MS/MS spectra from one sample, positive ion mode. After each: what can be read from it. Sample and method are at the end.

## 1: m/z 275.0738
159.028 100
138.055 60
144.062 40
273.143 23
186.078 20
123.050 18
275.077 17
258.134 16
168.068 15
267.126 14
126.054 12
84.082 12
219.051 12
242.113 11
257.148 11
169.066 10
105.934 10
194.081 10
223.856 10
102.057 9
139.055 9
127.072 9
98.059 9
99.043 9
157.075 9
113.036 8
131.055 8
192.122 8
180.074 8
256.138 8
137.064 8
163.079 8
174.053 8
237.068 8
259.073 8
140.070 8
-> [M+Na]+ of C10H12N4O4; best candidate, uncertain: Deoxyinosine, O=c1[nH]cnc2c1ncn2C1CC(O)C(CO)O1. A better scan would help confirm this. Estimated probability 0.54. Retention 0.6 min.
Candidates for C10H12N4O4 [M+Na]+, with the chance of each: Deoxyinosine, O=c1[nH]cnc2c1ncn2C1CC(O)C(CO)O1, p=54%; O=c1[nH]cnc2c1ncn2C1OC(CO)CC1O, p=4%; not listed, p=42%
Peak formulas, by exact mass: 98.059: C5H8NO+; 99.043: C5H7O2+; 126.054: C6H8NO2+; 138.055: C7H8NO2+; 140.070: C7H10NO2+; 159.028: C5H4N4NaO+; 219.051: C9H7N4O3+

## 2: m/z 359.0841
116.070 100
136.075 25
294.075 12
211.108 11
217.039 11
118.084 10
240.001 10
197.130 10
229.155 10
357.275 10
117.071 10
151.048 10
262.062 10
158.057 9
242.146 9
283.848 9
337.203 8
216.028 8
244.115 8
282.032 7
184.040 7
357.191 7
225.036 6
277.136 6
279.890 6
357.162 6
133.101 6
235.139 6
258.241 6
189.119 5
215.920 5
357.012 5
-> Low-mass fragments fit 136.075 C8H10NO+, 133.101 C10H13+, 116.070 C5H10NO2+. Retention 1.1 min.

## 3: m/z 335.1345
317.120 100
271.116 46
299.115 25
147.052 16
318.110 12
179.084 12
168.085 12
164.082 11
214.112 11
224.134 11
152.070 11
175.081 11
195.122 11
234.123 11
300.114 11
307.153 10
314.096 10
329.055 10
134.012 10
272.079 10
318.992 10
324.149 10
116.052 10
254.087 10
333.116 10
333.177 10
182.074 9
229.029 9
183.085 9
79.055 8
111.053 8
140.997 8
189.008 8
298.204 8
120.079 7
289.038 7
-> Ion formula probably C15H19N4O5+. Retention 0.9 min.

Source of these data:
Sample origin: Homo sapiens
Mass spectrometer: maXis
Study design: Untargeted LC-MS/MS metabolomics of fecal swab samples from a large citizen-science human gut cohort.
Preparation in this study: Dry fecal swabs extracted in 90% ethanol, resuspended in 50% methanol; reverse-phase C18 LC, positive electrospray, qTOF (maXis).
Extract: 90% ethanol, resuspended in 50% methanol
Clinical group: unhealthy (not otherwise specified)
Material: feces
Dataset: AmericanGut3K dataset
